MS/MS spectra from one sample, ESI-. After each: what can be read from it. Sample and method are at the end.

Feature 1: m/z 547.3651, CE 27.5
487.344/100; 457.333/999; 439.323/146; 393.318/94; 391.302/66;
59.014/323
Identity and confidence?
Tentative composition C32H51O7-.
Peaks:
  59.014 C2H3O2-
  393.318 C28H41O-
  439.323 C29H43O3-
  457.333 C29H45O4-
  487.344 C30H47O5-

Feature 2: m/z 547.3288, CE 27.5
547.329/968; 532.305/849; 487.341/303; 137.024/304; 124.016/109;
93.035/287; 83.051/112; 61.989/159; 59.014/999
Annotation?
Ranked ion formulas (unconfirmed): C32H43N4O4- 0.16. Fragments with one fitting formula: 93.035 C6H5O-, 83.051 C5H7O-, 59.014 C2H3O2-.

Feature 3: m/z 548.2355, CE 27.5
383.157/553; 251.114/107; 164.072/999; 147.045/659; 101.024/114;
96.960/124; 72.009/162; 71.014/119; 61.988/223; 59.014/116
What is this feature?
Ranked ion formulas (unconfirmed): C24H38NO13- 0.77. Under C24H38NO13-: fragment formulas: 383.157 C15H27O11-, 251.114 C10H19O7-, 164.072 C9H10NO2-, 147.045 C9H7O2-, 101.024 C4H5O3-, 72.009 C2H2NO2-, 71.014 C3H3O2-, 59.014 C2H3O2-.

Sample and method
Source given for the study: Crataegus pinnatifida
MS platform: Q Exactive
Dataset: Reference metabolome of Crataegus pinnatifida, several tissues, redundant spectra removed
